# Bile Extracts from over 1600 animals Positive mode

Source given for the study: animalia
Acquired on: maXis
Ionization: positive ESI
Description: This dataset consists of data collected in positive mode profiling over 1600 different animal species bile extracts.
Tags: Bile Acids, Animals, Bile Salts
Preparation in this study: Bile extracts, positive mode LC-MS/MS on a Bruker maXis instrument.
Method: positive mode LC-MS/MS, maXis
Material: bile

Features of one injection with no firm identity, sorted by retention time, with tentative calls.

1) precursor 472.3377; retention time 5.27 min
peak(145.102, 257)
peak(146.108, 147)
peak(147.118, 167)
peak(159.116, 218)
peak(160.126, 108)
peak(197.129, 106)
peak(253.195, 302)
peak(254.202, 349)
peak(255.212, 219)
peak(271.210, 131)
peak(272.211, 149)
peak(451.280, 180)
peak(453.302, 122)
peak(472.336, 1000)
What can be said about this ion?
By mass alone: 147.118 C11H15+, 145.102 C11H13+. Formula: undetermined. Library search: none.

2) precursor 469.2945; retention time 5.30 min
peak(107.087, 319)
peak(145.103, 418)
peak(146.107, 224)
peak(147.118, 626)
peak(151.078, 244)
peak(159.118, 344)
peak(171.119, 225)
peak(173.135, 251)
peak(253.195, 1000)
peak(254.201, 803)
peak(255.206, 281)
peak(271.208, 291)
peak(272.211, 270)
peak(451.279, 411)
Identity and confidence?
Ion formula probably C29H41O5+.
Assigned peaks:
  m/z 145.103 C11H13+
  m/z 147.118 C11H15+
  m/z 159.118 C12H15+
  m/z 253.195 C19H25+
  m/z 271.208 C19H27O+

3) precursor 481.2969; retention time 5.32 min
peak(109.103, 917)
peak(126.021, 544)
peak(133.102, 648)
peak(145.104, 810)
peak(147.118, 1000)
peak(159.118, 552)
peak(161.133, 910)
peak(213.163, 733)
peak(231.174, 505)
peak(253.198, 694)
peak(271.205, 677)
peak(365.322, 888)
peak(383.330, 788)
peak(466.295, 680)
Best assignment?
C27H45O5S+; most likely C27H48O7S as [M+H-2H2O]+. No structure assigned. Likely class: Steroids and steroid derivatives. A better scan would help confirm this.
Assigned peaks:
  m/z 133.102 C10H13+
  m/z 145.104 C8H17S+
  m/z 147.118 C11H15+
  m/z 159.118 C12H15+
  m/z 161.133 C12H17+
  m/z 213.163 C16H21+
  m/z 231.174 C16H23O+
  m/z 271.205 C19H27O+
  m/z 365.322 C24H45S+
  m/z 383.330 C27H43O+

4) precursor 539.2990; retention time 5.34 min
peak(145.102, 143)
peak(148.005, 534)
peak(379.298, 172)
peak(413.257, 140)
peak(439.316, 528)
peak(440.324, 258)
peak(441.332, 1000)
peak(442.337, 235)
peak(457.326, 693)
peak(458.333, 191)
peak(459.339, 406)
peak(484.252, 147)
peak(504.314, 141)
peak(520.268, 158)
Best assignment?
C27H48NaO7S+; most likely C27H48O7S as [M+Na]+. No structure assigned.

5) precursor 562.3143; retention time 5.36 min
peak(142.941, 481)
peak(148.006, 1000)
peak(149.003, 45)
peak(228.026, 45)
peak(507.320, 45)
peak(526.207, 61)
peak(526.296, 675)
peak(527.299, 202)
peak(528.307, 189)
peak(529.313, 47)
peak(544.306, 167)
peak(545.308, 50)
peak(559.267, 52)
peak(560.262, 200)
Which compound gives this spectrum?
Ion formula probably C29H49NNaO6S+. Likely class: Steroids and steroid derivatives.
Assigned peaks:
  m/z 142.941 C2NaO4S+
  m/z 148.006 C4H6NO3S+
  m/z 149.003 C6H6NaOS+
  m/z 544.306 C29H47NNaO5S+
Possible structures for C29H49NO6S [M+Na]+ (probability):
  CCC1C(=O)C2C3CCC(C(C)CC(C)C(=O)NCCS(=O)(=O)O)C3(C)CCC2C2(C)CCC(O)CC12 0.07
  CC(C=CCC(C)C1CCC2C3C(O)CC4CC(O)CCC4(C)C3CCC12C)C(=O)NCCS(=O)(=O)O (in silico) 0.06
  none of these 0.87

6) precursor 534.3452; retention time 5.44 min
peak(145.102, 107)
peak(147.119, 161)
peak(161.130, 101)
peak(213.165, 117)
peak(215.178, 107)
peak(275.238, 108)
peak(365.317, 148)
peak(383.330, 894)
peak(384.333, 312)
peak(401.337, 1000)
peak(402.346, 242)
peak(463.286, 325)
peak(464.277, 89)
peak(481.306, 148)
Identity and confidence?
Composition C27H52NO7S+; not identified further.

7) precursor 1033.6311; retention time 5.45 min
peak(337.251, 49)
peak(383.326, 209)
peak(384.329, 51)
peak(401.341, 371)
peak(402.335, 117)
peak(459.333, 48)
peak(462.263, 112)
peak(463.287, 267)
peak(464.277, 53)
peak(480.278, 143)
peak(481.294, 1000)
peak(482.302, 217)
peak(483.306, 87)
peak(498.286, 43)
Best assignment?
Ion formula probably C54H97O14S2+. Likely class: Steroids and steroid derivatives.
Assigned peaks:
  m/z 337.251 C24H33O+
  m/z 401.341 C27H45O2+

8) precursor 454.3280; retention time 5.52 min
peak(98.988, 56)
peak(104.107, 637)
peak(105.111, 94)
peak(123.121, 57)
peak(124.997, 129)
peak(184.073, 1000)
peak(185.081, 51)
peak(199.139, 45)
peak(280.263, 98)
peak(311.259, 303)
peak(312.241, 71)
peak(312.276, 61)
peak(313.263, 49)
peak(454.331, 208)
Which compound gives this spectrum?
Likely the lipid LPC O-14:0 (C22H48NO6P, [M+H]+).
Assigned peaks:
  m/z 104.107 C5H14NO+
  m/z 184.073 C5H15NO4P+
  m/z 311.259 C19H35O3+
  m/z 454.331 C22H49NO6P+ (precursor)

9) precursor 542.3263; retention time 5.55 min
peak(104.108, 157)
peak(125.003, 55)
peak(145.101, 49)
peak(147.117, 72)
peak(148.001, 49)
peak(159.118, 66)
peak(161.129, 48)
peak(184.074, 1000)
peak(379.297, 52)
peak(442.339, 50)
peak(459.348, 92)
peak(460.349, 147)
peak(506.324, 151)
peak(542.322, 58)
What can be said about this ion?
A weak lead: LPC 20:5, C28H48NO7P, [M+H]+.
Assigned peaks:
  m/z 104.108 C5H14NO+
  m/z 145.101 C11H13+
  m/z 147.117 C11H15+
  m/z 159.118 C12H15+
  m/z 184.074 C5H15NO4P+
  m/z 379.297 C20H44O4P+
  m/z 542.322 C28H49NO7P+ (precursor)

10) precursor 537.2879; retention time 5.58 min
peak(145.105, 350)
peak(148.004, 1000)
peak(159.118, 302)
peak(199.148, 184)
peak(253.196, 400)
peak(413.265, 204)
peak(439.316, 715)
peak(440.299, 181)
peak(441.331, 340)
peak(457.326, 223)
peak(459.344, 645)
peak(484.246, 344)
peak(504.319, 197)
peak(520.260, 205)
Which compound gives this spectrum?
Precursor loses HPO3 to 457.326, H3PO4 to 439.316. By mass alone: 159.118 C12H15+. Formula: undetermined. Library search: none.

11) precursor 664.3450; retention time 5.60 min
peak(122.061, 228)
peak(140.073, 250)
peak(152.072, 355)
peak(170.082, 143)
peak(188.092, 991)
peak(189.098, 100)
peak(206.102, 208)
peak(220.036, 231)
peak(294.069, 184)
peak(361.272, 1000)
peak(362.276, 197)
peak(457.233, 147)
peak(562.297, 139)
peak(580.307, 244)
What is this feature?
C31H55NO12P+; most likely C31H54NO12P as [M+H]+. No structure assigned.
Assigned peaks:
  m/z 122.061 C7H8NO+
  m/z 152.072 C8H10NO2+
  m/z 170.082 C8H12NO3+
  m/z 188.092 C8H14NO4+
  m/z 206.102 C8H16NO5+
  m/z 220.036 C7H11NO5P+
  m/z 361.272 C23H37O3+
  m/z 580.307 C30H47NO8P+
Possible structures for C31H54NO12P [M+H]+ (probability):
  CCCCCC=CCC=CCC=CCC=CCCCC(=O)OC(CO)COP(=O)(O)OCCNCC1(O)OCC(O)C(O)C1O (in silico) 0.13
  CCCCCC=CCC=CCC=CCC=CCCCC(=O)OCC(O)COP(=O)(O)OCCNCC1(O)OCC(O)C(O)C1O (in silico) 0.06
  none of these 0.81

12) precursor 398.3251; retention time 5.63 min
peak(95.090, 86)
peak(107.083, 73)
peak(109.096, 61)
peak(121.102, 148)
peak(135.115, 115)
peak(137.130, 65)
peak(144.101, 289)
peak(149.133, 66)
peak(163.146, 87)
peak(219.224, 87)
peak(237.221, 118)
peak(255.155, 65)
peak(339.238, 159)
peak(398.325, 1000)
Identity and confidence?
Composition C23H44NO4+; not identified further.

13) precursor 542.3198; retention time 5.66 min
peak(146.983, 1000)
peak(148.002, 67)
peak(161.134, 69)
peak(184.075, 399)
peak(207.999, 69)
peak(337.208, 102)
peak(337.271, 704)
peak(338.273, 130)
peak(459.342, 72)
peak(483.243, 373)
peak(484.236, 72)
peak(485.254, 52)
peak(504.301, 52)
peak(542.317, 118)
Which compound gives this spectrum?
Likely the lipid LPC 18:2 (C26H50NO7P, [M+Na]+).
Assigned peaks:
  m/z 146.983 C2H5NaO4P+
  m/z 161.134 C12H17+
  m/z 184.075 C12H10NO+
  m/z 207.999 C3H8NNaO6P+
  m/z 337.271 C19H38NaO3+
  m/z 542.317 C26H50NNaO7P+ (precursor)

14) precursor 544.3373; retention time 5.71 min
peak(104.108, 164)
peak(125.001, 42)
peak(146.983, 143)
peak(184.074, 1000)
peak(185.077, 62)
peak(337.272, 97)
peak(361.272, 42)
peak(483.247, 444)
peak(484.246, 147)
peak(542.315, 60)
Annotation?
Likely the lipid LPC 20:4 (C28H50NO7P, [M+H]+).
Assigned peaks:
  m/z 104.108 C5H14NO+
  m/z 125.001 C2H6O4P+
  m/z 184.074 C5H15NO4P+
  m/z 361.272 C23H37O3+

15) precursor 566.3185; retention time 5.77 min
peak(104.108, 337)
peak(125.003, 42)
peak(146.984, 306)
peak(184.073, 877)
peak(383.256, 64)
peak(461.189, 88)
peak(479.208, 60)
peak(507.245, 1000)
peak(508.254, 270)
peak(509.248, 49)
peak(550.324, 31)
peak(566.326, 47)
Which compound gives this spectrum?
A weak lead: LPC 20:4, C28H50NO7P, [M+Na]+.
Assigned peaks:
  m/z 104.108 C5H14NO+
  m/z 146.984 C4H4O4P+
  m/z 507.245 C25H41NaO7P+
  m/z 508.254 C25H42NaO7P+•
  m/z 566.326 C28H50NNaO7P+ (precursor)

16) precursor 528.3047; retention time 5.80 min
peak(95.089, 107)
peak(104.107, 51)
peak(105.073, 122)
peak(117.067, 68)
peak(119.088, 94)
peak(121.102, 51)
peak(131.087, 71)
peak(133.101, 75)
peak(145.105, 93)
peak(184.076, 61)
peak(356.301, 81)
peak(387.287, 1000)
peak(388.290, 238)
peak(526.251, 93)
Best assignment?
Ion formula probably C27H47NO7P+.

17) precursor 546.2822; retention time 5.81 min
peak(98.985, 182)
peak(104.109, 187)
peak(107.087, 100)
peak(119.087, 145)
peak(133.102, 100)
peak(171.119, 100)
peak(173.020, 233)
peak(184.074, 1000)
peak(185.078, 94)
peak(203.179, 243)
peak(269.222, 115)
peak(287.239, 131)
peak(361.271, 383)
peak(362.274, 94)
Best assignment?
A weak lead: LPS 20:4, C26H44NO9P, [M+H]+.
Assigned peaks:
  m/z 98.985 H4O4P+
  m/z 107.087 C8H11+
  m/z 133.102 C10H13+
  m/z 173.020 C3H10O6P+
  m/z 184.074 C5H15NO4P+
  m/z 203.179 C15H23+
  m/z 287.239 C20H31O+

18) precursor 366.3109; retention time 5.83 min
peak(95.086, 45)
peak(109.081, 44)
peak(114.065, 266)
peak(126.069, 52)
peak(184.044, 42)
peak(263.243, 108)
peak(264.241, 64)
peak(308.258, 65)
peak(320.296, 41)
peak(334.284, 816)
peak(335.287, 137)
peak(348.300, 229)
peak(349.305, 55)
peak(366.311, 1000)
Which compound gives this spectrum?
Ion formula probably C21H40N3O2+. A better scan would help confirm this.
Assigned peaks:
  m/z 95.086 C7H11+
  m/z 308.258 C19H34NO2+
  m/z 334.284 C20H36N3O+
  m/z 348.300 C21H38N3O+
  m/z 366.311 C21H40N3O2+ (precursor)

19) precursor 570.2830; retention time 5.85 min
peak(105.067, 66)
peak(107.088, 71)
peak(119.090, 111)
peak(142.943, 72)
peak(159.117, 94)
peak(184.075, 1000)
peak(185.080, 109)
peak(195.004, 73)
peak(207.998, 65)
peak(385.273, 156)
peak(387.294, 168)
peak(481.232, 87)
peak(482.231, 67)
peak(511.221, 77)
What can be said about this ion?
A weak lead: LPS 22:6, C28H44NO9P, [M+H]+.
Assigned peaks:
  m/z 159.117 C12H15+
  m/z 482.231 C24H37NO7P+

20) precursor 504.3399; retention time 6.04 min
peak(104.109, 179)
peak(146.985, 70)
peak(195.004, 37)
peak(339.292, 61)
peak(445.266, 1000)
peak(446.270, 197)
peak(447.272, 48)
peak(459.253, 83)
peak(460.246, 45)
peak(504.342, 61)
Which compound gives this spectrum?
Composition C24H52NNaO6P+; not identified further. A better scan would help confirm this.

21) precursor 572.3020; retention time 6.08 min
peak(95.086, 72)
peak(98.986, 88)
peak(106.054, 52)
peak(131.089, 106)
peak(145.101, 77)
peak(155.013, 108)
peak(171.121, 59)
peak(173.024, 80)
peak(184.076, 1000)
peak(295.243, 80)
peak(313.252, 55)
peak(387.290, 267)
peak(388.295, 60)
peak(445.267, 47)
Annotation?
By mass alone: 145.101 C11H13+, 95.086 C7H11+. Formula: undetermined. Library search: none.

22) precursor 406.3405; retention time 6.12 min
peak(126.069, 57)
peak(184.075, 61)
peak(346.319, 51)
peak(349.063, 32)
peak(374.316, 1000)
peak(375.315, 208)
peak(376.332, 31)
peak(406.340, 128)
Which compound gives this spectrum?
Precursor loses CH4O to 374.316. Ranked ion formulas (unconfirmed): C24H44N3O2+ (score 0.18, explains 65%). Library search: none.

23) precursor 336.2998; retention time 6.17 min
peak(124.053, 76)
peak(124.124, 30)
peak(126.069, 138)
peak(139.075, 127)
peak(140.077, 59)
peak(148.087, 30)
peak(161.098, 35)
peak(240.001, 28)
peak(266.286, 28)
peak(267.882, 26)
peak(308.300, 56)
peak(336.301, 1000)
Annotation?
Ion formula probably C20H38N3O+. A better scan would help confirm this.

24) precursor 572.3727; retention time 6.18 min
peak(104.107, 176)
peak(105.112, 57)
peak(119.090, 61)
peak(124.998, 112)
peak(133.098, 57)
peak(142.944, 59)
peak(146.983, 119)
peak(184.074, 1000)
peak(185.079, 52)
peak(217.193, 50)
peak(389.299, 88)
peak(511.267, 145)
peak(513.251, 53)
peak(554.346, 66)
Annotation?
Ion formula probably C30H55NO7P+. Likely class: Glycerophospholipids.
Assigned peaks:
  m/z 104.107 C5H14NO+
  m/z 146.983 C4H4O4P+
  m/z 184.074 C5H15NO4P+

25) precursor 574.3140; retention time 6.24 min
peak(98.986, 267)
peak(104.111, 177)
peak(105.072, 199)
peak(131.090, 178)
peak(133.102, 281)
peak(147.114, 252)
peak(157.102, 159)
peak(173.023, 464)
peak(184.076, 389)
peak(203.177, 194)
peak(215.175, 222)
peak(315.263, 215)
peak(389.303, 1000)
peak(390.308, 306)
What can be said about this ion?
Ion formula probably C28H49NO9P+.

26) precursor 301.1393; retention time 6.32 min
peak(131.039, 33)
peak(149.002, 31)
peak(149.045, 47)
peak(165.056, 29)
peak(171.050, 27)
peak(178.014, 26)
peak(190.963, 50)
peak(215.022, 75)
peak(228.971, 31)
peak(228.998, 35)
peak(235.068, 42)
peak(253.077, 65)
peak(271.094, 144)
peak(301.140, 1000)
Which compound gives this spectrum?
Ion formula probably C16H22NaO4+. A better scan would help confirm this.

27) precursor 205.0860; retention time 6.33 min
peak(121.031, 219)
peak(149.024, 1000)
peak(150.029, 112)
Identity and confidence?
C12H13O3+; most likely C12H12O3 as [M+H]+. No structure assigned. A better scan would help confirm this.
Assigned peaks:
  m/z 149.024 C8H5O3+

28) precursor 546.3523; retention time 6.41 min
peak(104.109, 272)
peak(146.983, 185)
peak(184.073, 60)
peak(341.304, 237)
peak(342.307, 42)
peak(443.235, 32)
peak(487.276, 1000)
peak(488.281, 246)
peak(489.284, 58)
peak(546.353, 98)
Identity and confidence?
Composition C26H54NNaO7P+; not identified further. A better scan would help confirm this.

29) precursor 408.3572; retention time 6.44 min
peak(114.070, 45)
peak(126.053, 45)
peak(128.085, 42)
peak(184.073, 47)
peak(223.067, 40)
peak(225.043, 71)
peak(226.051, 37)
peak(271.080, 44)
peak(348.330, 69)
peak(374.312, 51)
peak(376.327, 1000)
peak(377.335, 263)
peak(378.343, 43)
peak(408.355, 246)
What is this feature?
Ion formula probably C24H46N3O2+. A better scan would help confirm this. Much of the strong signal is not assigned to this ion.
